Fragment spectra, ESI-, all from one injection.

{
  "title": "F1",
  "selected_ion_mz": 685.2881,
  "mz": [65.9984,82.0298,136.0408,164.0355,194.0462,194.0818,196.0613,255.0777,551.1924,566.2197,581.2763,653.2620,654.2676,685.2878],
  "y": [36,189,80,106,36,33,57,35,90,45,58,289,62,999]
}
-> Neutral losses: CH4O to 653.2620. Small ions: 82.0298 C4H4NO-. Candidate ion formulas, none certain: C37H41N4O9- (score 0.35, explains 91%). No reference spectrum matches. Collision energy 27.5.

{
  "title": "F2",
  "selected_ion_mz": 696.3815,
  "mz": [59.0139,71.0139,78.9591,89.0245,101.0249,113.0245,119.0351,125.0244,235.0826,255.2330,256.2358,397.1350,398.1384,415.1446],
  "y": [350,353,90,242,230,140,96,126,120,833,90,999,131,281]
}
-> Small ions: 125.0244 C6H5O3-, 119.0351 C4H7O4-, 113.0245 C5H5O3-, 101.0249 C4H5O3-, 89.0245 C3H5O3-, 71.0139 C3H3O2-, 59.0139 C2H3O2-. Formula: undetermined. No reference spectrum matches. Collision energy 27.5.

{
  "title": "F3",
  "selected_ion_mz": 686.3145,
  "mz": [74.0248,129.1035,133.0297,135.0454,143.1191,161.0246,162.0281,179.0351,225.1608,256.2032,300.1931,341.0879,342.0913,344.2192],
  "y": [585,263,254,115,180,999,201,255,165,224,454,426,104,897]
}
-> Small ions: 143.1191 C7H15N2O-, 129.1035 C6H13N2O-, 74.0248 C2H4NO2-. Formula: undetermined. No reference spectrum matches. Collision energy 27.5.

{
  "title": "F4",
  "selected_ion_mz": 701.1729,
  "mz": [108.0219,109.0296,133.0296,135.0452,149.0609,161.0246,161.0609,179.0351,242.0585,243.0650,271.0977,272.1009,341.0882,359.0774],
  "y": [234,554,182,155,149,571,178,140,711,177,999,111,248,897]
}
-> Best ion formula, uncertain: C33H33O17-. Confidence 0.85. Collision energy 27.5.
Fragment ions: 108.0219 = C6H4O2-•; 109.0296 = C6H5O2-; 133.0296 = C8H5O2-; 135.0452 = C8H7O2-; 149.0609 = C9H9O2-; 161.0246 = C9H5O3-; 161.0609 = C10H9O2-; 179.0351 = C9H7O4-; 242.0585 = C14H10O4-•; 271.0977 = C16H15O4-; 341.0882 = C15H17O9-; 359.0774 = C18H15O8-

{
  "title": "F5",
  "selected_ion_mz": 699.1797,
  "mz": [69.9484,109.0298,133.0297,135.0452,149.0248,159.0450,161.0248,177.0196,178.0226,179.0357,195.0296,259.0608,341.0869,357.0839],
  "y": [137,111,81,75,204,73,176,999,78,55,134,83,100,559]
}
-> Best ion formula, uncertain: C30H35O19-. Confidence 0.59. Collision energy 27.5.
Fragment ions: 109.0298 = C6H5O2-; 133.0297 = C8H5O2-; 135.0452 = C8H7O2-; 149.0248 = C8H5O3-; 159.0450 = C10H7O2-; 161.0248 = C9H5O3-; 177.0196 = C9H5O4-; 179.0357 = C9H7O4-; 195.0296 = C9H7O5-; 259.0608 = C14H11O5-; 357.0839 = C15H17O10-

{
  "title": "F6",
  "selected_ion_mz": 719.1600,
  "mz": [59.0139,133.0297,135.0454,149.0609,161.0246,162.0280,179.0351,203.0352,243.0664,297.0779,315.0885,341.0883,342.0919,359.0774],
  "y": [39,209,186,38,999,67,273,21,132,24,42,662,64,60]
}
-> Best ion formula, uncertain: C36H31O16-. Confidence 0.52. Collision energy 27.5.
Fragment ions: 133.0297 = C8H5O2-; 135.0454 = C8H7O2-; 161.0246 = C9H5O3-; 179.0351 = C9H7O4-; 243.0664 = C14H11O4-; 315.0885 = C17H15O6-; 341.0883 = C15H17O9-; 359.0774 = C18H15O8-

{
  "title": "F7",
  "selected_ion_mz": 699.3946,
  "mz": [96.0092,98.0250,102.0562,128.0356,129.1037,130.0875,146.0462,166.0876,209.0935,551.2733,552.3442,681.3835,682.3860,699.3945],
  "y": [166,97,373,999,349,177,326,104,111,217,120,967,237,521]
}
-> Small ions: 146.0462 C5H8NO4-, 130.0875 C6H12NO2-, 129.1037 C6H13N2O-, 128.0356 C5H6NO3-, 102.0562 C4H8NO2-, 98.0250 C4H4NO2-, 96.0092 C4H2NO2-. Candidate ion formulas, none certain: C41H52FN4O5- (score 0.40, explains 91%). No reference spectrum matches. Collision energy 27.5.

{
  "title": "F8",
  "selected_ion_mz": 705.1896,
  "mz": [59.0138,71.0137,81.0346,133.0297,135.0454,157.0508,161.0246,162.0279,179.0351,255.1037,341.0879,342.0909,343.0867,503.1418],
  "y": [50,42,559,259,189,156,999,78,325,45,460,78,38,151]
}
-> Best ion formula, uncertain: C29H37O20-. Confidence 0.74. Collision energy 27.5.
Fragment ions: 59.0138 = C2H3O2-; 71.0137 = C3H3O2-; 81.0346 = C5H5O-; 133.0297 = C8H5O2-; 135.0454 = C8H7O2-; 157.0508 = C7H9O4-; 161.0246 = C9H5O3-; 179.0351 = C9H7O4-; 255.1037 = C16H15O3-; 341.0879 = C15H17O9-; 503.1418 = C21H27O14-

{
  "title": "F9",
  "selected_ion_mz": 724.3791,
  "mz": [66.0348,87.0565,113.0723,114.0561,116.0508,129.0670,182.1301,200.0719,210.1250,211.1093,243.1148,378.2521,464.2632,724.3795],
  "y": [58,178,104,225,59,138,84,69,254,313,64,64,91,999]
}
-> Small ions: 129.0670 C5H9N2O2-, 116.0508 C8H6N-, 114.0561 C5H8NO2-, 113.0723 C5H9N2O-, 87.0565 C3H7N2O-, 66.0348 C4H4N-. Formula: undetermined. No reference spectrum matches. Collision energy 27.5.

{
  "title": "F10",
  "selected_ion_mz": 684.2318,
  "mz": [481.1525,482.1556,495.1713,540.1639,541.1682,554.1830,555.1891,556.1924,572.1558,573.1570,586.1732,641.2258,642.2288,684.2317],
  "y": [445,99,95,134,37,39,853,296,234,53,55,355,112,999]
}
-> Neutral losses: HNCO to 641.2258, C5H7NO3 to 555.1891, C8H13NO5 to 481.1525. Formula: undetermined. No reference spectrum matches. Collision energy 27.5.

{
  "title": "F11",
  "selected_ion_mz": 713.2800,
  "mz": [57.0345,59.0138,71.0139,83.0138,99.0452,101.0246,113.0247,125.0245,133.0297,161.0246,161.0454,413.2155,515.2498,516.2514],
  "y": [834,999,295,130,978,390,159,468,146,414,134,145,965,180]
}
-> Small ions: 125.0245 C6H5O3-, 113.0247 C5H5O3-, 101.0246 C4H5O3-, 99.0452 C5H7O2-, 83.0138 C4H3O2-, 71.0139 C3H3O2-, 59.0138 C2H3O2-, 57.0345 C3H5O-. Formula: undetermined. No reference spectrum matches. Collision energy 27.5.

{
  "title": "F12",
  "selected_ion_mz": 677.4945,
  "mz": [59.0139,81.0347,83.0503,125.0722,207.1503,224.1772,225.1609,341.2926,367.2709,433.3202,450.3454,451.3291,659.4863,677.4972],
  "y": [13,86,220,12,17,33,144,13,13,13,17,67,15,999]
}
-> Best ion formula, uncertain: C36H65N6O6-. Confidence 0.81. Collision energy 27.5.
Fragment ions: 59.0139 = C2H3O2-; 81.0347 = C5H5O-; 83.0503 = C5H7O-; 125.0722 = C6H9N2O-; 207.1503 = C12H19N2O-; 224.1772 = C12H22N3O-; 225.1609 = C12H21N2O2-; 341.2926 = C18H37N4O2-; 433.3202 = C24H41N4O3-; 450.3454 = C24H44N5O3-; 451.3291 = C24H43N4O4-; 659.4863 = C36H63N6O5- loss of H2O; 677.4972 = precursor

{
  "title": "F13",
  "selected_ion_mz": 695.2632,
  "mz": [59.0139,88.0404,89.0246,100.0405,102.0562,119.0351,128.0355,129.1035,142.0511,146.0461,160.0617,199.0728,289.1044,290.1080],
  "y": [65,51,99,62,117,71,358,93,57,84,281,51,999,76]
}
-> Tentatively (NAG)(NAM)-Ae, CC(=O)NC1C(OC2C(CO)OC(O)C(NC(C)=O)C2OC(C)C(=O)NC(C)C(=O)NC(CCC(=O)O)C(=O)O)OC(CO)C(O)C1O or a related isomer (C27H44N4O17, [M-H]-). Confidence 0.65. Collision energy 27.5.
Possible structures for C27H44N4O17 [M-H]- (probability): (NAG)(NAM)-Ae, CC(=O)NC1C(OC2C(CO)OC(O)C(NC(C)=O)C2OC(C)C(=O)NC(C)C(=O)NC(CCC(=O)O)C(=O)O)OC(CO)C(O)C1O, p=0.65; not listed, p=0.35
Fragment ions: 59.0139 = C2H3O2-; 88.0404 = C3H6NO2-; 89.0246 = C3H5O3-; 100.0405 = C4H6NO2-; 102.0562 = C4H8NO2-; 119.0351 = C4H7O4-; 128.0355 = C5H6NO3-; 129.1035 = C6H13N2O-; 142.0511 = C6H8NO3-; 146.0461 = C5H8NO4-; 160.0617 = C6H10NO4-; 199.0728 = C8H11N2O4-; 289.1044 = C11H17N2O7-

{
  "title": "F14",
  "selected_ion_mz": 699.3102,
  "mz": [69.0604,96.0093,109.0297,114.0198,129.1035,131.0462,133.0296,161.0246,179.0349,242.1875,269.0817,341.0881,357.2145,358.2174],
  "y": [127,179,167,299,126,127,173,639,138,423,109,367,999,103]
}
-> Small ions: 129.1035 C6H13N2O-, 114.0198 C4H4NO3-, 109.0297 C6H5O2-, 96.0093 C4H2NO2-. Formula: undetermined. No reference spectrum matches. Collision energy 27.5.

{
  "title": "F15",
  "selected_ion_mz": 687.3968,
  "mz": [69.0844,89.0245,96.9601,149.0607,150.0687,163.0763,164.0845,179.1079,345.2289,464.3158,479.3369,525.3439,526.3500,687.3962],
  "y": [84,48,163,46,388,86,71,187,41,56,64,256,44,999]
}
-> Neutral losses: C6H10O5 to 525.3439. Small ions: 89.0245 C3H5O3-. Formula: undetermined. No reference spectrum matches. Collision energy 27.5.

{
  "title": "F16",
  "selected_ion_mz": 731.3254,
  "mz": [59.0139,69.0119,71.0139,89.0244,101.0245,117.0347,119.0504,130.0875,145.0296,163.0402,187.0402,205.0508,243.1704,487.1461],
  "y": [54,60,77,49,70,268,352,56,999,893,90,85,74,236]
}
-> Small ions: 130.0875 C6H12NO2-, 101.0245 C4H5O3-, 71.0139 C3H3O2-, 59.0139 C2H3O2-. Formula: undetermined. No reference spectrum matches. Collision energy 27.5.

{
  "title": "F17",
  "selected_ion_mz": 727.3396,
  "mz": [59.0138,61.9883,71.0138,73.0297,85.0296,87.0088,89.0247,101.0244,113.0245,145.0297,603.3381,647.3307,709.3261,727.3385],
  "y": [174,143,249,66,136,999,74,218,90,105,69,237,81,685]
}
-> Best ion formula, uncertain: C32H55O18-. Confidence 0.51. Collision energy 27.5.
Fragment ions: 59.0138 = C2H3O2-; 71.0138 = C3H3O2-; 73.0297 = C3H5O2-; 85.0296 = C4H5O2-; 87.0088 = C3H3O3-; 89.0247 = C3H5O3-; 101.0244 = C4H5O3-; 113.0245 = C5H5O3-; 145.0297 = C9H5O2-; 603.3381 = C30H51O12- loss of C2H4O6; 647.3307 = C31H51O14- loss of CH4O4; 727.3385 = precursor

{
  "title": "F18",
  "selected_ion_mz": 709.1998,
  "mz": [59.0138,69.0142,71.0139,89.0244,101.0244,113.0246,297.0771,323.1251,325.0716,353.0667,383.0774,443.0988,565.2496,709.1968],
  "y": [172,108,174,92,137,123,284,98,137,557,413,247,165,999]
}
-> Tentatively CC1OC(OC2C(c3c(O)c(C4OCC(O)C(O)C4O)c(O)c4c(=O)cc(-c5ccc(O)cc5)oc34)OC(CO)C(O)C2O)C(O)C(O)C1O or a related isomer (C32H38O18, [M-H]-). Confidence 0.51. Collision energy 27.5.
Possible structures for C32H38O18 [M-H]- (probability): CC1OC(OC2C(c3c(O)c(C4OCC(O)C(O)C4O)c(O)c4c(=O)cc(-c5ccc(O)cc5)oc34)OC(CO)C(O)C2O)C(O)C(O)C1O, p=0.08; CC1OC(OC2C(c3c(O)c(C4OCC(O)C(O)C4O)c4oc(-c5ccc(O)cc5)cc(=O)c4c3O)OC(CO)C(O)C2O)C(O)C(O)C1O, p=0.07; not listed, p=0.85
Fragment ions: 59.0138 = C2H3O2-; 71.0139 = C3H3O2-; 89.0244 = C3H5O3-; 101.0244 = C4H5O3-; 113.0246 = C5H5O3-; 297.0771 = C17H13O5-; 325.0716 = C18H13O6-; 353.0667 = C19H13O7-; 383.0774 = C20H15O8-; 443.0988 = C22H19O10-; 709.1968 = precursor

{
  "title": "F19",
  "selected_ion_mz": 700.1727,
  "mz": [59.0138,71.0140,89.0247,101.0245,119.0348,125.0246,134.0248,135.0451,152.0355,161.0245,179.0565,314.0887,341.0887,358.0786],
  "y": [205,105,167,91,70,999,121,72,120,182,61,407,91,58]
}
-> Candidate ion formulas, none certain: C29H34NO19- (score 0.88, explains 97%). The first would be C29H35NO19 as [M-H]-. Under C29H34NO19-: fragment formulas: 358.0786 C14H16NO10-, 341.0887 C15H17O9-, 314.0887 C13H16NO8-, 179.0565 C6H11O6-, 161.0245 C9H5O3-, 152.0355 C7H6NO3-, 135.0451 C8H7O2-, 134.0248 C7H4NO2-, 125.0246 C6H5O3-, 119.0348 C4H7O4-, 101.0245 C4H5O3-, 89.0247 C3H5O3-, 71.0140 C3H3O2-, 59.0138 C2H3O2-. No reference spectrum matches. Collision energy 27.5.

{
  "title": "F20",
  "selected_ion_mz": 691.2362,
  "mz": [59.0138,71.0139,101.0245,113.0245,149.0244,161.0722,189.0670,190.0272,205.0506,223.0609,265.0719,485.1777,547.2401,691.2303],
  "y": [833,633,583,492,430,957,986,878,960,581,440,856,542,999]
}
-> Small ions: 149.0244 C8H5O3-, 113.0245 C5H5O3-, 101.0245 C4H5O3-, 71.0139 C3H3O2-, 59.0138 C2H3O2-. Formula: undetermined. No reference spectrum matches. Collision energy 27.5.

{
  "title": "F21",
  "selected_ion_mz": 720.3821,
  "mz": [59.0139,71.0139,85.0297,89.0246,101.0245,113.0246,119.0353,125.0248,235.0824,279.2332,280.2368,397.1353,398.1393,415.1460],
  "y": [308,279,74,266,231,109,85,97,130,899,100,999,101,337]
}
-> Small ions: 125.0248 C6H5O3-, 119.0353 C4H7O4-, 113.0246 C5H5O3-, 101.0245 C4H5O3-, 89.0246 C3H5O3-, 85.0297 C4H5O2-, 71.0139 C3H3O2-, 59.0139 C2H3O2-. Formula: undetermined. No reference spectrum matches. Collision energy 27.5.

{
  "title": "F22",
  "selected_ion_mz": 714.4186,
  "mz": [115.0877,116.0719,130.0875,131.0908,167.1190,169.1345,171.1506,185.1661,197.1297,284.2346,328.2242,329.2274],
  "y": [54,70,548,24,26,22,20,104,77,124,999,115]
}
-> Candidate ion formulas, none certain: C35H60N3O12- (score 0.64, explains 94%). Under C35H60N3O12-: fragment formulas: 328.2242 C16H30N3O4-, 284.2346 C15H30N3O2-, 197.1297 C10H17N2O2-, 185.1661 C10H21N2O-, 130.0875 C6H12NO2-, 116.0719 C5H10NO2-, 115.0877 C5H11N2O-. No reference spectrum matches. Collision energy 27.5.

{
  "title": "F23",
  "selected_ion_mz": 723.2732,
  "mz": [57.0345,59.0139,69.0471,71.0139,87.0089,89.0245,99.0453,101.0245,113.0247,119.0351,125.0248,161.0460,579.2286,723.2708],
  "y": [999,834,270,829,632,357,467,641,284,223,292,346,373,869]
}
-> Best ion formula, uncertain: C31H47O19-. Confidence 0.88. Collision energy 27.5.
Fragment ions: 57.0345 = C3H5O-; 59.0139 = C2H3O2-; 71.0139 = C3H3O2-; 87.0089 = C3H3O3-; 89.0245 = C3H5O3-; 99.0453 = C5H7O2-; 101.0245 = C4H5O3-; 113.0247 = C5H5O3-; 119.0351 = C4H7O4-; 125.0248 = C6H5O3-; 161.0460 = C6H9O5-; 723.2708 = precursor

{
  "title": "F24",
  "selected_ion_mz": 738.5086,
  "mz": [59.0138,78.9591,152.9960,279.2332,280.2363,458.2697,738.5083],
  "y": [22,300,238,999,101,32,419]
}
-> Ion C41H73NO8P-, likely [M-H]- of C41H74NO8P; structure open. Confidence 0.98. Collision energy 27.5.
Possible structures for C41H74NO8P [M-H]- (probability): LNAPE 18:2/N-18:2, CCCCCC=CCC=CCCCCCCCC(=O)NCCOP(=O)(O)OCC(O)COC(=O)CCCCCCCC=CCC=CCCCCC, p=0.30; not listed, p=0.70
Fragment ions: 78.9591 = O3P-; 152.9960 = C3H6O5P-; 279.2332 = C18H31O2-; 738.5083 = precursor

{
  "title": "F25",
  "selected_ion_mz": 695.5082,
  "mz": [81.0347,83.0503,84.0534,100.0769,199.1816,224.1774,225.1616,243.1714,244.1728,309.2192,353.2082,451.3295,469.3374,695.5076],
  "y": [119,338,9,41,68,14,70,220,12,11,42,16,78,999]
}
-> Small ions: 100.0769 C5H10NO-, 83.0503 C5H7O-, 81.0347 C5H5O-. Formula: undetermined. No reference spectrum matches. Collision energy 27.5.

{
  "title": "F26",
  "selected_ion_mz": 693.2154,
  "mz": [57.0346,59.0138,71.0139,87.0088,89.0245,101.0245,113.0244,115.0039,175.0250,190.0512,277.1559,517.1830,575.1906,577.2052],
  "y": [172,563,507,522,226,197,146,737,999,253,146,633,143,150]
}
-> Neutral losses: C6H8O6 to 517.1830. Candidate ion formulas, none certain: C31H37N2O16- (score 0.74, explains 93%). The first would be C31H38N2O16 as [M-H]-. Under C31H37N2O16-: assigned ions: 577.2052 C27H33N2O12-, 575.1906 C27H31N2O12-, 517.1830 C25H29N2O10-, 277.1559 C15H21N2O3-, 190.0512 C10H8NO3-, 175.0250 C6H7O6-, 115.0039 C4H3O4-, 113.0244 C5H5O3-, 101.0245 C4H5O3-, 89.0245 C3H5O3-, 87.0088 C3H3O3-, 71.0139 C3H3O2-, 59.0138 C2H3O2-, 57.0346 C3H5O-. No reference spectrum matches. Collision energy 27.5.

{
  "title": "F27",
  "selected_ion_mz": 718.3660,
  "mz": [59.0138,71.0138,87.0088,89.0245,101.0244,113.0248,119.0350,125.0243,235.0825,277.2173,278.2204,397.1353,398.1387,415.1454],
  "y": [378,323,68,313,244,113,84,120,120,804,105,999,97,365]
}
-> Candidate ion formulas, none certain: C34H56NO15- (score 0.89, explains 89%). Under C34H56NO15-: fragments: 415.1454 C15H27O13-, 397.1353 C15H25O12-, 277.2173 C18H29O2-, 235.0825 C9H15O7-, 125.0243 C6H5O3-, 119.0350 C4H7O4-, 113.0248 C5H5O3-, 101.0244 C4H5O3-, 89.0245 C3H5O3-, 87.0088 C3H3O3-, 71.0138 C3H3O2-, 59.0138 C2H3O2-. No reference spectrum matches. Collision energy 27.5.

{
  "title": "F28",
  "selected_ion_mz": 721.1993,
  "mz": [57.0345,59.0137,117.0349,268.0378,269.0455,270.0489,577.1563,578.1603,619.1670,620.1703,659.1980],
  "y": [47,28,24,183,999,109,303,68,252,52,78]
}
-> Tentatively CC1OC(OC2C(Oc3cc(O)c4c(=O)cc(-c5ccc(O)cc5)oc4c3)OC(COC(=O)CC(C)(O)CC(=O)O)C(O)C2O)C(O)C(O)C1O or a related isomer (C33H38O18, [M-H]-). Likely class: Flavonoids. Confidence 0.65. Collision energy 27.5.
Possible structures for C33H38O18 [M-H]- (probability): CC1OC(OC2C(Oc3cc(O)c4c(=O)cc(-c5ccc(O)cc5)oc4c3)OC(COC(=O)CC(C)(O)CC(=O)O)C(O)C2O)C(O)C(O)C1O, p=0.65; not listed, p=0.35
Fragment ions: 57.0345 = C3H5O-; 268.0378 = C15H8O5-•; 269.0455 = C15H9O5-; 577.1563 = C27H29O14- loss of C6H8O4; 619.1670 = C29H31O15- loss of C4H6O3; 659.1980 = C32H35O15- loss of CH2O3

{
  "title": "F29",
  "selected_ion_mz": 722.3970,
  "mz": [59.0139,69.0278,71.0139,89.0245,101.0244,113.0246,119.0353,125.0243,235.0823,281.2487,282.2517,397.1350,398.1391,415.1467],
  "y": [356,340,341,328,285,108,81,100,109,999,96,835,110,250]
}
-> Small ions: 125.0243 C6H5O3-, 119.0353 C4H7O4-, 113.0246 C5H5O3-, 101.0244 C4H5O3-, 89.0245 C3H5O3-, 71.0139 C3H3O2-, 59.0139 C2H3O2-. Formula: undetermined. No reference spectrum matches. Collision energy 27.5.
